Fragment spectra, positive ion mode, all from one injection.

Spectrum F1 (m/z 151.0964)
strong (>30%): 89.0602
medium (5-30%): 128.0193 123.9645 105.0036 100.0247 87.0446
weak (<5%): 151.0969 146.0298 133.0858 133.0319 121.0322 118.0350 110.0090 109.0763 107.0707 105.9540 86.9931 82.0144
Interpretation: [M+H]+ of C6H14O4, probably Triethylene glycol, OCCOCCOCCO. Likely class: Organooxygen compounds. Estimated probability 0.80. Retention 0.9 min.
Fragment ions: 151.0969 = C6H15O4+ (precursor); 89.0602 = C4H9O2+ loss of C2H6O2; 87.0446 = C4H7O2+ loss of C2H8O2
Candidates for C6H14O4 [M+H]+, with the chance of each: Triethylene glycol, OCCOCCOCCO (0.80); other (0.20)

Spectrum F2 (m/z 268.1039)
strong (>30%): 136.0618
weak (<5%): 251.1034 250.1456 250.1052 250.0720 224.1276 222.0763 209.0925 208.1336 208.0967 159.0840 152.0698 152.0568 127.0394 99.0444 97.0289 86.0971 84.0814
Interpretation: [M+H]+ of C10H13N5O4, probably Adenosine, Nc1ncnc2c1ncn2C1OC(CO)C(O)C1O. Estimated probability 0.72. Retention 0.9 min.
Fragment ions: 136.0618 = C5H6N5+ protonated adenine
Candidates for C10H13N5O4 [M+H]+, with the chance of each: Adenosine, Nc1ncnc2c1ncn2C1OC(CO)C(O)C1O (0.72); other (0.28)

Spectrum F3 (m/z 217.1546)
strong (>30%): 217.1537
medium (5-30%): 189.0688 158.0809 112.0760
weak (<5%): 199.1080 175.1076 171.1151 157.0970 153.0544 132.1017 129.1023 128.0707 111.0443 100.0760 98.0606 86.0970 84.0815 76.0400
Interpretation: Best ion formula, uncertain: C10H21N2O3+. This scan alone may not settle the call. Estimated probability 0.82. Retention 0.9 min.
Fragment ions: 217.1537 = C10H21N2O3+ (precursor); 175.1076 = C7H15N2O3+ loss of C3H6; 158.0809 = C7H12NO3+ loss of C3H9N; 157.0970 = C7H13N2O2+ loss of C3H8O; 132.1017 = C6H14NO2+ loss of C4H7NO; 129.1023 = C6H13N2O+ loss of C4H8O2; 128.0707 = C6H10NO2+ loss of C4H11NO; 112.0760 = C6H10NO+; 111.0443 = C6H7O2+; 100.0760 = C5H10NO+; 98.0606 = C5H8NO+; 86.0970 = C5H12N+; 84.0815 = C5H10N+; 76.0400 = C2H6NO2+

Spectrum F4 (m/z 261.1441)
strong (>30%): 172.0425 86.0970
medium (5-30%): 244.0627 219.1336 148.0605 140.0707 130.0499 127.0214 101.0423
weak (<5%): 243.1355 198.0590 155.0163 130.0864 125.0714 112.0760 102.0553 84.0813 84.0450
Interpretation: Tentatively Isoleucylglutamate, CCC(C)C(N)C(=O)NC(CCC(=O)O)C(=O)O or a related isomer (C11H20N2O5, [M+H]+). Likely class: Carboxylic acids and derivatives. Estimated probability 0.52. Retention 1.0 min.
Fragment ions: 219.1336 = C9H19N2O4+ loss of C2H2O; 148.0605 = C5H10NO4+; 140.0707 = C7H10NO2+; 130.0499 = C5H8NO3+; 86.0970 = C5H12N+; 84.0813 = C5H10N+

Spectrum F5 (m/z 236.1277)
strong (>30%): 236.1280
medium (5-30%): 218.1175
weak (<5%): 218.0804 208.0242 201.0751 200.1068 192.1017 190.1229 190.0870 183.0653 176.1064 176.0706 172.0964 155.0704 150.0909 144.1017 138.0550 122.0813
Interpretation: Ion C13H18NO3+, likely [M+H]+ of C13H17NO3; structure open. Estimated probability 0.72. Retention 1.0 min.
Fragment ions: 236.1280 = C13H18NO3+ (precursor); 218.1175 = C13H16NO2+ loss of H2O; 200.1068 = C13H14NO+ loss of 2 H2O; 192.1017 = C11H14NO2+ loss of C2H4O; 190.1229 = C12H16NO+ loss of CH2O2; 190.0870 = C11H12NO2+ loss of C2H6O; 176.1064 = C11H14NO+ loss of C2H4O2; 176.0706 = C10H10NO2+ loss of C3H8O; 172.0964 = C8H14NO3+ loss of C5H4; 155.0704 = C8H11O3+ loss of C5H7N; 150.0909 = C9H12NO+ loss of C4H6O2; 144.1017 = C7H14NO2+ loss of C6H4O; 138.0550 = C7H8NO2+ loss of C6H10O; 122.0813 = C4H12NO3+
Candidates for C13H17NO3 [M+H]+, with the chance of each: Virosine B, O=C1C=C2CC3C(O)CC2(O1)C1CCCCN31 (0.07); CC(=O)CC(C)NC(C(=O)O)c1ccccc1 (0.04); other (0.89)

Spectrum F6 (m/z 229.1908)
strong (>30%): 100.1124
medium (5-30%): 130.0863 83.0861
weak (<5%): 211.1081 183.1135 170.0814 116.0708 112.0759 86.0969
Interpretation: Ion C12H25N2O2+, likely [M+H]+ of C12H24N2O2; structure open. Estimated probability 0.78. Retention 1.1 min.
Fragment ions: 130.0863 = C6H12NO2+ loss of C6H13N; 100.1124 = C6H14N+; 83.0861 = C6H11+

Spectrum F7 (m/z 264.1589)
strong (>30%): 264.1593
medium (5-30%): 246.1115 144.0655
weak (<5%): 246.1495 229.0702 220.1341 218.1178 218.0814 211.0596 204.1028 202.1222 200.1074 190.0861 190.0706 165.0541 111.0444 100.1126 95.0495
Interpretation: Best ion formula, uncertain: C15H22NO3+. Estimated probability 0.89. Retention 1.2 min.
Fragment ions: 264.1593 = C15H22NO3+ (precursor); 246.1495 = C15H20NO2+ loss of H2O; 220.1341 = C13H18NO2+ loss of C2H4O; 218.1178 = C13H16NO2+ loss of C2H6O; 204.1028 = C12H14NO2+ loss of C3H8O; 202.1222 = C13H16NO+ loss of C2H6O2; 200.1074 = C13H14NO+ loss of C2H8O2; 190.0861 = C11H12NO2+ loss of C4H10O; 165.0541 = C9H9O3+ loss of C6H13N; 144.0655 = C6H10NO3+; 111.0444 = C6H7O2+; 100.1126 = C6H14N+; 95.0495 = C6H7O+

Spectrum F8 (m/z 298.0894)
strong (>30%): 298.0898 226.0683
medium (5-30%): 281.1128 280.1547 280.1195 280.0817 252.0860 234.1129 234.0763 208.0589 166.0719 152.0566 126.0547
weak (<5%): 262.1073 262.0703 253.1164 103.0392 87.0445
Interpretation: Ion formula C11H17NNaO7+; adduct and structure open. Retention 1.4 min.

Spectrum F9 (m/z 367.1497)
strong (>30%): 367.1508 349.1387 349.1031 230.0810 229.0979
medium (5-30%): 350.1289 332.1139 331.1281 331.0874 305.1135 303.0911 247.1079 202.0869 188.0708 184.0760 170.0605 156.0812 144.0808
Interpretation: Tentatively Tryptophan 2-C-mannoside, NC(Cc1c(C2OC(CO)C(O)C(O)C2O)[nH]c2ccccc12)C(=O)O (C17H22N2O7, [M+H]+). Estimated probability 0.57. Retention 1.4 min.
Fragment ions: 367.1508 = C17H23N2O7+ (precursor); 349.1387 = C17H21N2O6+ loss of H2O; 332.1139 = C17H18NO6+ loss of H2O + NH3; 331.1281 = C17H19N2O5+ loss of 2 H2O; 305.1135 = C15H17N2O5+ loss of C2H6O2; 247.1079 = C13H15N2O3+; 230.0810 = C13H12NO3+; 229.0979 = C13H13N2O2+; 202.0869 = C12H12NO2+; 188.0708 = C11H10NO2+; 184.0760 = C12H10NO+; 170.0605 = C11H8NO+; 156.0812 = C11H10N+; 144.0808 = C10H10N+
Candidates for C17H22N2O7 [M+H]+, with the chance of each: Tryptophan 2-C-mannoside, NC(Cc1c(C2OC(CO)C(O)C(O)C2O)[nH]c2ccccc12)C(=O)O (0.57); O=C(O)C1Cc2c([nH]c3ccccc23)C(C(O)C(O)C(O)C(O)CO)N1 (0.10); 1-beta-D-Glucopyranosyl-L-tryptophan, NC(Cc1cn(C2OC(CO)C(O)C(O)C2O)c2ccccc12)C(=O)O (0.06); other (0.27)

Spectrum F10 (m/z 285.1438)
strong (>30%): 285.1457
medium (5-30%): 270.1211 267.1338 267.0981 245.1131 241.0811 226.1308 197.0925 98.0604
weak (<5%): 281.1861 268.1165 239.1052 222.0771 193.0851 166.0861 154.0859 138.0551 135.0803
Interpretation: Ion C13H21N2O5+, likely [M+H]+ of C13H20N2O5; structure open. Likely class: Carboxylic acids and derivatives. Estimated probability 0.86. Retention 1.5 min.
Fragment ions: 285.1457 = C13H21N2O5+ (precursor); 270.1211 = C12H18N2O5+•; 267.1338 = C13H19N2O4+ loss of H2O; 245.1131 = C10H17N2O5+ loss of C3H4; 241.0811 = C10H13N2O5+ loss of C3H8; 226.1308 = C11H18N2O3+•; 222.0771 = C11H12NO4+ loss of C2H9NO; 197.0925 = C9H13N2O3+ loss of C4H8O2; 193.0851 = C11H13O3+ loss of C2H8N2O2; 166.0861 = C9H12NO2+; 154.0859 = C8H12NO2+; 138.0551 = C7H8NO2+; 135.0803 = C9H11O+; 98.0604 = C5H8NO+
Candidates for C13H20N2O5 [M+H]+, with the chance of each: Palythene, CC=CNC1=C(OC)C(=NCC(=O)O)CC(O)(CO)C1 (0.21); other (0.79)

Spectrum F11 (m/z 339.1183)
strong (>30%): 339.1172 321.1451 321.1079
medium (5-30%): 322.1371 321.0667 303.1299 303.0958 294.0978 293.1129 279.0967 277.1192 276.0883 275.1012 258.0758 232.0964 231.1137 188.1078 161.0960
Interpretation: Ion C15H19N2O7+, likely [M+H]+ of C15H18N2O7; structure open. Estimated probability 0.86. Retention 1.5 min.
Fragment ions: 339.1172 = C15H19N2O7+ (precursor); 321.1079 = C15H17N2O6+ loss of H2O; 294.0978 = C14H16NO6+ loss of CH3NO; 293.1129 = C14H17N2O5+ loss of CH2O2; 277.1192 = C14H17N2O4+ loss of CH2O3; 258.0758 = C14H12NO4+ loss of CH7NO3; 232.0964 = C13H14NO3+; 231.1137 = C13H15N2O2+; 188.1078 = C12H14NO+; 161.0960 = C11H13O+

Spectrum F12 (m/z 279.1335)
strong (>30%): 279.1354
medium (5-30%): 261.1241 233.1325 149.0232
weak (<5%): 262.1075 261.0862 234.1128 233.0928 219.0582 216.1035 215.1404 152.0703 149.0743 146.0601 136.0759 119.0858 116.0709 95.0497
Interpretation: Best ion formula, uncertain: C14H19N2O4+. Estimated probability 0.85. Retention 1.6 min.
Fragment ions: 279.1354 = C14H19N2O4+ (precursor); 262.1075 = C14H16NO4+ loss of NH3; 261.1241 = C14H17N2O3+ loss of H2O; 234.1128 = C13H16NO3+ loss of CH3NO; 233.0928 = C12H13N2O3+ loss of C2H6O; 152.0703 = C8H10NO2+; 149.0232 = C8H5O3+; 146.0601 = C9H8NO+; 136.0759 = C8H10NO+; 119.0858 = C9H11+; 116.0709 = C5H10NO2+; 95.0497 = C6H7O+

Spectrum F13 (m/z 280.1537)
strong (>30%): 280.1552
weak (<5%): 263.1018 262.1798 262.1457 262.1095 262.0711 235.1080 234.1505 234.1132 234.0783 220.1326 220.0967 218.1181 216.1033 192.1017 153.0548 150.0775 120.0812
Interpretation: Best ion formula, uncertain: C15H22NO4+. Estimated probability 0.72. Retention 1.6 min.
Fragment ions: 280.1552 = C15H22NO4+ (precursor); 234.1132 = C13H16NO3+ loss of C2H6O; 220.1326 = C13H18NO2+ loss of C2H4O2; 220.0967 = C12H14NO3+ loss of C3H8O; 218.1181 = C13H16NO2+ loss of C2H6O2; 192.1017 = C11H14NO2+ loss of C4H8O2; 153.0548 = C8H9O3+; 120.0812 = C8H10N+

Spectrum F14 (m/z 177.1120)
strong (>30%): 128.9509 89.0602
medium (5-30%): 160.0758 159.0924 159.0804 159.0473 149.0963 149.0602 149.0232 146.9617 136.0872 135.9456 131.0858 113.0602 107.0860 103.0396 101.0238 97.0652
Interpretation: Ion formula C8H17O4+; adduct and structure open. Retention 1.8 min.

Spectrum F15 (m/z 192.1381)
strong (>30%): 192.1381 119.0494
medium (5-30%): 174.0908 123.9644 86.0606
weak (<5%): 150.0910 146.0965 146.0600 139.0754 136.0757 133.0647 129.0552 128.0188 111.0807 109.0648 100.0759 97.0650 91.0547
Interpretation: Tentatively DEET, CCN(CC)C(=O)c1cccc(C)c1 (C12H17NO, [M+H]+). Likely class: Benzene and substituted derivatives. Estimated probability 0.58. Retention 1.8 min.
Fragment ions: 192.1381 = C12H18NO+ (precursor); 146.0965 = C10H12N+ loss of C2H6O; 119.0494 = C8H7O+ loss of C4H11N; 109.0648 = C7H9O+ loss of C5H9N; 100.0759 = C5H10NO+ loss of C7H8; 97.0650 = C6H9O+ loss of C6H9N; 91.0547 = C7H7+; 86.0606 = C4H8NO+
Candidates for C12H17NO [M+H]+, with the chance of each: DEET, CCN(CC)C(=O)c1cccc(C)c1 (0.58); other (0.42)

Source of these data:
Source given for the study: environmental samples
Instrument: Q Exactive
Study design: Dissolved organic matter was collected from seawater at reef and nearshore sites around Aruba to profile its chemistry by untargeted mass spectrometry. Reef and nearshore site types are compared, with extraction and analysis blanks included.
Run details: method: C18 reverse phase, Q Exactive; extract: solid phase extraction (PPL), methanol elution; material: seawater dissolved organic matter; setting: nearshore; depth (m): 10
Project: DOM samples from Aruba 2019
Accession: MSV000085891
